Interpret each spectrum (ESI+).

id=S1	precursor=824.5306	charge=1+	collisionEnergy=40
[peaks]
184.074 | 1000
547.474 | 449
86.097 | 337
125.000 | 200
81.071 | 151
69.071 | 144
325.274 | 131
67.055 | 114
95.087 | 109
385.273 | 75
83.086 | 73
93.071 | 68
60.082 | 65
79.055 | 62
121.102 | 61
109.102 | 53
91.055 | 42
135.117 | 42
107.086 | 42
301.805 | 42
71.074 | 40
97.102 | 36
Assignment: Low-mass fragments fit 121.102 C9H13+, 109.102 C8H13+, 95.087 C7H11+, 93.071 C7H9+, 86.097 C5H12N+, 83.086 C6H11+, 81.071 C6H9+, 79.055 C6H7+, 69.071 C5H9+, 67.055 C5H7+. No confident formula. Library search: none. RT = 241 s

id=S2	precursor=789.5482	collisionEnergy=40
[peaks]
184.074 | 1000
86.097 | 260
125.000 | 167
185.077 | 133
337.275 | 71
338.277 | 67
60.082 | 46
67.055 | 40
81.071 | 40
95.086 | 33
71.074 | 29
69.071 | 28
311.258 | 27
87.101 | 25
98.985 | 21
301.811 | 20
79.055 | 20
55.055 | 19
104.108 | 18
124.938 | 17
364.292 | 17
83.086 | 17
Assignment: Likely the lipid PS 36:2 (C42H78NO10P, [M+H]+). What was isolated is the M+1 isotope of that ion. The spectrum may be mixed. RT = 243 s

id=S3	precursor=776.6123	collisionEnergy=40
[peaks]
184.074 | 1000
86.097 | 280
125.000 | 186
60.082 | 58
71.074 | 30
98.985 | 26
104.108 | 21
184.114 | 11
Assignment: Low-mass fragments fit 86.097 C5H12N+, 60.082 C3H10N+. No confident formula. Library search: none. The spectrum may be mixed. RT = 243 s

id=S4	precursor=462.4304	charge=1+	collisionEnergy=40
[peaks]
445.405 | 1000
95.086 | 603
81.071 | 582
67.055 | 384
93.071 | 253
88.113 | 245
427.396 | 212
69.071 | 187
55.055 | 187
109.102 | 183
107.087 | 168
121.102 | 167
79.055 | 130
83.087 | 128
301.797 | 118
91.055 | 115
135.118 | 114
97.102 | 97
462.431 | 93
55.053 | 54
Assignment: Composition C30H56NO2+; not identified further. RT = 244 s.
Peaks:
- 462.431 precursor
- 427.396 C30H51O+ (loss of H2O + NH3)
- 135.118 C10H15+
- 121.102 C9H13+
- 109.102 C8H13+
- 107.087 C8H11+
- 97.102 C7H13+
- 95.086 C7H11+
- 93.071 C7H9+
- 91.055 C7H7+
- 83.087 C6H11+
- 81.071 C6H9+
- 79.055 C6H7+
- 69.071 C5H9+
- 67.055 C5H7+
- 55.055 C4H7+

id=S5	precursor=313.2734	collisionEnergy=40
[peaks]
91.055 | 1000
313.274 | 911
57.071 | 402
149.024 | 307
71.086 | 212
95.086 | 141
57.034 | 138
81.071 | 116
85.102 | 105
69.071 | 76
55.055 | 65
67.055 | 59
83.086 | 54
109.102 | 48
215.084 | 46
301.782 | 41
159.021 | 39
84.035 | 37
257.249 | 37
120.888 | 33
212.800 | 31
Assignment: A weak lead: MG 16:0, C19H38O4, [M+H-H2O]+. RT = 246 s.
Peaks:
- 313.274 precursor
- 109.102 C8H13+
- 95.086 C7H11+
- 91.055 C7H7+
- 85.102 C6H13+
- 83.086 C6H11+
- 81.071 C6H9+
- 71.086 C5H11+
- 69.071 C5H9+
- 67.055 C5H7+
- 57.071 C4H9+
- 57.034 C3H5O+
- 55.055 C4H7+

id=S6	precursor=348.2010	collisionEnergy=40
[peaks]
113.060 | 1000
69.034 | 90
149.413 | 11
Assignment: [M+NH4]+ of C16H26O7; a weak lead is Tetraethylene glycol dimethacrylate, C=C(C)C(=O)OCCOCCOCCOCCOC(=O)C(=C)C or something close to it. RT = 254 s.
Peaks:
- 113.060 C6H9O2+
- 69.034 C4H5O+
Candidates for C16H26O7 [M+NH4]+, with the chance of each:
- Tetraethylene glycol dimethacrylate, C=C(C)C(=O)OCCOCCOCCOCCOC(=O)C(=C)C: 0.32
- CC=CC(=O)OCCOCCOCCOCCOC(=O)C=CC: 0.03
- other: 0.65

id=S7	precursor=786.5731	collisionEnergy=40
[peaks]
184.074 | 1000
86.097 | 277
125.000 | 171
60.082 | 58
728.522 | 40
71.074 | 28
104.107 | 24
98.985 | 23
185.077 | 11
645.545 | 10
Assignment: Low-mass fragments fit 86.097 C5H12N+, 60.082 C3H10N+. No confident formula. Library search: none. RT = 255 s

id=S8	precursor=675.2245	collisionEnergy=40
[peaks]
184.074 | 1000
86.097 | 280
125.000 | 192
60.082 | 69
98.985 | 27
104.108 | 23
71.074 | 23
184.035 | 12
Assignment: Low-mass fragments fit 86.097 C5H12N+, 60.082 C3H10N+. No confident formula. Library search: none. The spectrum may be mixed. RT = 255 s

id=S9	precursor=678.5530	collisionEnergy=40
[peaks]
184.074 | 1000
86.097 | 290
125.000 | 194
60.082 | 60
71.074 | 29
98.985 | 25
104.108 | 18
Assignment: Low-mass fragments fit 86.097 C5H12N+, 60.082 C3H10N+. Ranked ion formulas (unconfirmed): C36H77N3O6P+ 0.10. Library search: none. The spectrum may be mixed. RT = 258 s

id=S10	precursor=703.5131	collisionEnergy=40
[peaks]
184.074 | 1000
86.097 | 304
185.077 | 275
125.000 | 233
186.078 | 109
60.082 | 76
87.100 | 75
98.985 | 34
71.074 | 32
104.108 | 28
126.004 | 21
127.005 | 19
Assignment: Likely the lipid PC 30:2 (C38H72NO8P, [M+H]+). What was isolated is the M+1 isotope of that ion. The spectrum may be mixed. RT = 260 s

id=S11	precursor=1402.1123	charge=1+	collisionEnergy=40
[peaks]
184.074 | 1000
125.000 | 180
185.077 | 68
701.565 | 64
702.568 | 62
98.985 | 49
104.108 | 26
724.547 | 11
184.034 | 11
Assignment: Likely the lipid SM 34:2;O2 (C39H77N2O6P, [2M+H]+). Another ion of the same compound would help confirm this. RT = 260 s.
Peaks:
- 125.000 C2H6O4P+
- 98.985 H4O4P+

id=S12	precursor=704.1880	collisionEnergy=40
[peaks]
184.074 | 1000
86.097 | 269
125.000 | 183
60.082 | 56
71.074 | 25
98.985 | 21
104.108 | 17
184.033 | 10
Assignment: Low-mass fragments fit 86.097 C5H12N+, 60.082 C3H10N+. No confident formula. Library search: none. RT = 265 s

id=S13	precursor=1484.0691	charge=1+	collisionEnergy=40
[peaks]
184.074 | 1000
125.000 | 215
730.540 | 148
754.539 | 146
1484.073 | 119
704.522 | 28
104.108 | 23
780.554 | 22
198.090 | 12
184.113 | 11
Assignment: Likely the lipid PE 36:3 (C41H76NO8P, [2M+H]+). Another ion of the same compound would help confirm this. RT = 268 s.
Peaks:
- 1484.073 precursor
- 184.074 C5H15NO4P+
- 125.000 C2H6O4P+

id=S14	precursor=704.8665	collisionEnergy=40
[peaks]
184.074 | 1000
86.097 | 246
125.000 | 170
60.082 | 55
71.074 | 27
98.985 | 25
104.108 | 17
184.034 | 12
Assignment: Low-mass fragments fit 86.097 C5H12N+, 60.082 C3H10N+. No confident formula. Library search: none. The spectrum may be mixed. RT = 270 s

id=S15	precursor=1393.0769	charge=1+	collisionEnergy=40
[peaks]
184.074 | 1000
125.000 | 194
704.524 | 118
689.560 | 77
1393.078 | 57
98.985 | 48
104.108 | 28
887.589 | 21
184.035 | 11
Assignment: A weak lead: PC O-30:2, C38H74NO7P, [2M+NH4]+. Another ion of the same compound would help confirm this. RT = 272 s.
Peaks:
- 1393.078 precursor
- 125.000 C2H6O4P+
- 98.985 H4O4P+

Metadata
Source: Homo sapiens; Rickettsia parkeri
Acquired on: Thermo Q Exactive HF hybrid Orbitrap
Study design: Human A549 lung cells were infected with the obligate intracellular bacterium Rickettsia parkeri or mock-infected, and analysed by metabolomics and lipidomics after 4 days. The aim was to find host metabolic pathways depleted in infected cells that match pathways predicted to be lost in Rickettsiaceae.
This injection: time: 4 days; strain: A549; treatment: Rickettsia parkeri infection; material: A549 cells
Data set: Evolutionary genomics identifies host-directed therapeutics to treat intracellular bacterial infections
